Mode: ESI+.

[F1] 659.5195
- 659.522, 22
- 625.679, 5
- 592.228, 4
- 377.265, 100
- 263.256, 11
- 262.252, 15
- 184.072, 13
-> Tentative composition C39H72NaO6+. Elutes at 14.9 min.
Fragment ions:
  659.522 C39H72NaO6+ precursor
  377.265 C23H37O4+
  184.072 C9H12O4+•

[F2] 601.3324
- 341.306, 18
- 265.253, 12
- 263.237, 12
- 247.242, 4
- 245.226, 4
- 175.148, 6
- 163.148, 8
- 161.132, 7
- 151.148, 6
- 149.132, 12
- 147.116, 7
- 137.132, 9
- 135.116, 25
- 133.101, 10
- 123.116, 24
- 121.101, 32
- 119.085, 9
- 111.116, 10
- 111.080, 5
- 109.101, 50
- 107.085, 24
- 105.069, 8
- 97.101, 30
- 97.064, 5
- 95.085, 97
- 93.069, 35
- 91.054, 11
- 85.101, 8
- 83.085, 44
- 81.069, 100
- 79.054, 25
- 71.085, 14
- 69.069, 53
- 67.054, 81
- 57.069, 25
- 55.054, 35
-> Probably LPI 18:0, C27H53O12P, as [M+H]+. Elutes at 14.3 min.
Fragment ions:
  175.148 C13H19+
  163.148 C12H19+
  161.132 C12H17+
  151.148 C11H19+
  149.132 C11H17+
  147.116 C11H15+
  137.132 C10H17+
  135.116 C10H15+
  133.101 C10H13+
  123.116 C9H15+
  121.101 C9H13+
  119.085 C9H11+
  111.116 C8H15+
  111.080 C7H11O+
  109.101 C8H13+
  107.085 C8H11+
  105.069 C8H9+
  97.101 C7H13+
  97.064 C6H9O+
  95.085 C7H11+
  93.069 C7H9+
  91.054 C7H7+
  85.101 C6H13+
  83.085 C6H11+
  81.069 C6H9+
  79.054 C6H7+
  71.085 C5H11+
  69.069 C5H9+
  67.054 C5H7+
  57.069 C4H9+
  55.054 C4H7+

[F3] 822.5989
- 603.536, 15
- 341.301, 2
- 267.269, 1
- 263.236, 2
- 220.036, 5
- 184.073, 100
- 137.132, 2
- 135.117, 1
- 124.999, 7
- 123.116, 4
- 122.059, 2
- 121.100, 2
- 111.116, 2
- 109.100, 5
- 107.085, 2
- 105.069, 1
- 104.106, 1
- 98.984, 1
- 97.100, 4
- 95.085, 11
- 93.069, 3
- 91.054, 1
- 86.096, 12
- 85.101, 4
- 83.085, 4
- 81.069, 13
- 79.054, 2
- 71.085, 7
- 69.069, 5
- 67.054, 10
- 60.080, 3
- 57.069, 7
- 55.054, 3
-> Tentative composition C47H85NO8P+. Elutes at 14.4 min.
Fragment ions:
  184.073 C5H15NO4P+
  124.999 C2H6O4P+
  123.116 C9H15+
  109.100 C8H13+
  95.085 C7H11+
  86.096 C5H12N+
  81.069 C6H9+
  71.085 C5H11+
  69.069 C5H9+
  67.054 C5H7+
  57.069 C4H9+

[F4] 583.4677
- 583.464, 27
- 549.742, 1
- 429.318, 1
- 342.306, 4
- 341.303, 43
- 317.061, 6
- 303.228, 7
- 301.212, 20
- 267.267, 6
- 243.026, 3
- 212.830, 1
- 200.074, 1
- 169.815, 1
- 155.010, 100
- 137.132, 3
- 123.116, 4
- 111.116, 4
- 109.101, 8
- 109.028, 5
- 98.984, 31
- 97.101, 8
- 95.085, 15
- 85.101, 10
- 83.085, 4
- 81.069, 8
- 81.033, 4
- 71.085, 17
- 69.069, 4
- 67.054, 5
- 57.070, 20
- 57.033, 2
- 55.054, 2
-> Tentative composition C36H64NaO4+. Elutes at 14.7 min.
Fragment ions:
  583.464 C36H64NaO4+ precursor
  341.303 C21H41O3+
  303.228 C18H32NaO2+
  301.212 C18H30NaO2+
  267.267 C18H35O+
  109.101 C8H13+
  109.028 C6H5O2+
  97.101 C7H13+
  95.085 C7H11+
  85.101 C6H13+
  81.069 C6H9+
  71.085 C5H11+
  69.069 C5H9+
  67.054 C5H7+
  57.070 C4H9+

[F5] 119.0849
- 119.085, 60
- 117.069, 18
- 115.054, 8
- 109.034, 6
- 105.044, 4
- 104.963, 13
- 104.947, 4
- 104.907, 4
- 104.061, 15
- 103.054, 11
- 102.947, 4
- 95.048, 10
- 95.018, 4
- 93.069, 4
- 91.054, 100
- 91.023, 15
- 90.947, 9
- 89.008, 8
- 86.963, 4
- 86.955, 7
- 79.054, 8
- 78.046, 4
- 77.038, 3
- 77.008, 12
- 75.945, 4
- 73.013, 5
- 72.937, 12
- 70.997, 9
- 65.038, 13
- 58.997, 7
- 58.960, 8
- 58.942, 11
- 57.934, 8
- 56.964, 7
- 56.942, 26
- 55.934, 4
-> Tentative composition C9H11+. Elutes at 14.9 min.
Fragment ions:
  119.085 C9H11+ precursor
  104.061 C8H8+•
  103.054 C8H7+ loss of CH4
  91.054 C7H7+ loss of C2H4
  79.054 C6H7+ loss of C3H4
  65.038 C5H5+ loss of C4H6

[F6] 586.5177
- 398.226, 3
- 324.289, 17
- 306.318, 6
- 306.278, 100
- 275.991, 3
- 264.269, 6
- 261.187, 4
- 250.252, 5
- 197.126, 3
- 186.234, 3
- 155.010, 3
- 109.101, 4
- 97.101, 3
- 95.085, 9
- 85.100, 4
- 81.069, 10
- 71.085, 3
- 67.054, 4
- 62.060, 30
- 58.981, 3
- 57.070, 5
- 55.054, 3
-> Ion C38H68NO3+, likely [M+H]+ of C38H67NO3; structure open. Elutes at 14.5 min.

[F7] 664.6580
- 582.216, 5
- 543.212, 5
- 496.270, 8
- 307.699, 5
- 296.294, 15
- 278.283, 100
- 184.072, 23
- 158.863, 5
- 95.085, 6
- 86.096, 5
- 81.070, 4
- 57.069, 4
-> Probably Cer 43:1;O2, C43H85NO3, as [M+H]+. Elutes at 14.9 min.
Fragment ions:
  278.283 C19H36N+
  95.085 C7H11+
  86.096 C5H12N+
  81.070 C6H9+
  57.069 C4H9+

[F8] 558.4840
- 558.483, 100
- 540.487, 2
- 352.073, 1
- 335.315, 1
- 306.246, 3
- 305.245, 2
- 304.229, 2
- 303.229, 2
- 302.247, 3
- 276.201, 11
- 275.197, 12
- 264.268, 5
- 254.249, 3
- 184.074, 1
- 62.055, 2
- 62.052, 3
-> The ion is C34H65NNaO3+. This ion alone may not settle the call. Elutes at 14.7 min.

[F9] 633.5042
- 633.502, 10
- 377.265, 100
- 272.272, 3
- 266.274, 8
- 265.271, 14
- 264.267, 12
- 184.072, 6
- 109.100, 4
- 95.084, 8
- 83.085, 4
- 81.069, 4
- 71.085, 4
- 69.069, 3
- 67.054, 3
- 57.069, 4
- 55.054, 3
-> Tentative composition C37H70NaO6+. This spectrum alone may not be enough to confirm it. Elutes at 14.8 min.
Fragment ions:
  633.502 C37H70NaO6+ precursor
  377.265 C21H38NaO4+
  95.084 C7H11+
  83.085 C6H11+
  81.069 C6H9+

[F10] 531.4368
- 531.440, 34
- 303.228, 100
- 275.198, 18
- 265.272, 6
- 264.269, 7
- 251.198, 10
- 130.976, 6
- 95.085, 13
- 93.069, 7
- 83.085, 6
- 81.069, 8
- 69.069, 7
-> Tentative composition C32H60NaO4+. Elutes at 14.4 min.

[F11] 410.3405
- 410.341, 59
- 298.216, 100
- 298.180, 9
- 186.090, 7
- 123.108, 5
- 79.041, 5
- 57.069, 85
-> The ion is C28H44NO+. Elutes at 14.8 min.

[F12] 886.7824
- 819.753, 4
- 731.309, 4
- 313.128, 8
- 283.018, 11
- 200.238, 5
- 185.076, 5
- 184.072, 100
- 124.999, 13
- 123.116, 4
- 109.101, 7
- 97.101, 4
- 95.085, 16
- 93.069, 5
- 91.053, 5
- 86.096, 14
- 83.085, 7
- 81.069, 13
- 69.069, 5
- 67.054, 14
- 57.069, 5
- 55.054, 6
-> Small ions: 109.101 C8H13+, 95.085 C7H11+, 93.069 C7H9+, 86.096 C5H12N+, 83.085 C6H11+, 81.069 C6H9+, 69.069 C5H9+, 67.054 C5H7+, 57.069 C4H9+, 55.054 C4H7+. Elutes at 14.8 min.

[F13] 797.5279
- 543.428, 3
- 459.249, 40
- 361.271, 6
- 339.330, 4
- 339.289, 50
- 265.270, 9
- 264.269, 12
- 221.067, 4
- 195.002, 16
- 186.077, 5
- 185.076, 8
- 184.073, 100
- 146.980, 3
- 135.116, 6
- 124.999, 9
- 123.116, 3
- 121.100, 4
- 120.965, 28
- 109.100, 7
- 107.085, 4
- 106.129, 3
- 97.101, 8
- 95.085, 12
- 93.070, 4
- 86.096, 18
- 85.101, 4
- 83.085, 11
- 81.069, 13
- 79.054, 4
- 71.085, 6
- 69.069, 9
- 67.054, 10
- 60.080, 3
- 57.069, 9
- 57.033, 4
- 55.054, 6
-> Small ions: 135.116 C10H15+, 109.100 C8H13+, 97.101 C7H13+, 95.085 C7H11+, 86.096 C5H12N+, 83.085 C6H11+, 81.069 C6H9+, 71.085 C5H11+, 69.069 C5H9+, 67.054 C5H7+, 57.069 C4H9+, 55.054 C4H7+. Elutes at 15.0 min.

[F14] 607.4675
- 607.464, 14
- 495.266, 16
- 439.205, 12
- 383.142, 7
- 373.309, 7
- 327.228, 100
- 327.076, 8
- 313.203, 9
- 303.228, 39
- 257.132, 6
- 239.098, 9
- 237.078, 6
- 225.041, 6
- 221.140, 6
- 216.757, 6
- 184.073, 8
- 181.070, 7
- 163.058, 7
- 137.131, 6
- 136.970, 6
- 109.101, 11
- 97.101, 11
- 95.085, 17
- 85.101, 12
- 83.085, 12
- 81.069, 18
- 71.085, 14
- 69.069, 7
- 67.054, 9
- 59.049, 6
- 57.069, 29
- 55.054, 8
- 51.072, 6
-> Tentative composition C35H68KO5+. This ion alone may not settle the call. Elutes at 14.7 min.
Fragment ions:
  607.464 C35H68KO5+ precursor
  327.228 C17H36KO3+
  137.131 C10H17+
  109.101 C8H13+
  97.101 C7H13+
  95.085 C7H11+
  85.101 C6H13+
  83.085 C6H11+
  81.069 C6H9+
  71.085 C5H11+
  69.069 C5H9+
  67.054 C5H7+
  59.049 C3H7O+
  57.069 C4H9+
  55.054 C4H7+

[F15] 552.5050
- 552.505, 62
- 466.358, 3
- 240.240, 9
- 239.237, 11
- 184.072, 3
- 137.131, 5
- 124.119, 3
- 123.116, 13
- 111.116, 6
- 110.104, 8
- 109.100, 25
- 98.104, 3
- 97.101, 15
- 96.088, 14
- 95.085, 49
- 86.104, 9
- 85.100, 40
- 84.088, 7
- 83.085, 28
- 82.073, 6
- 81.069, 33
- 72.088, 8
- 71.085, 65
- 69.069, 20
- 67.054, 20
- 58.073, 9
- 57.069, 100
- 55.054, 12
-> Tentative composition C35H67O4+. Elutes at 14.8 min.

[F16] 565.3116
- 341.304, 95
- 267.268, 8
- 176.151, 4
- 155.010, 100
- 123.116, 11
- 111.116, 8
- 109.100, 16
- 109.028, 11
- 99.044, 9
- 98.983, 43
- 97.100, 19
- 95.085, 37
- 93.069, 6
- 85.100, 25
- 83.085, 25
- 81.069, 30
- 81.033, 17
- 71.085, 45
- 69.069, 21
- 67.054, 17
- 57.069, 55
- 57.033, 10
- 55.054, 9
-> Probably LPI 18:0, C27H53O12P, as [M+H-2H2O]+. Elutes at 14.4 min.
Fragment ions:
  155.010 C3H8O5P+
  123.116 C9H15+
  111.116 C8H15+
  109.100 C8H13+
  109.028 C6H5O2+
  99.044 C5H7O2+
  98.983 H4O4P+
  97.100 C7H13+
  95.085 C7H11+
  93.069 C7H9+
  85.100 C6H13+
  83.085 C6H11+
  81.069 C6H9+
  81.033 C5H5O+
  71.085 C5H11+
  69.069 C5H9+
  67.054 C5H7+
  57.069 C4H9+
  57.033 C3H5O+
  55.054 C4H7+

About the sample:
Instrument: Orbitrap Fusion Lumos
Study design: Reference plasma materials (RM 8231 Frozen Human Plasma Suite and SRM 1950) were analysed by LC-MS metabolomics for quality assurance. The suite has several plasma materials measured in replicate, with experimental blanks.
Method: C18 HSS T3, positive mode
Run type: blank
Project: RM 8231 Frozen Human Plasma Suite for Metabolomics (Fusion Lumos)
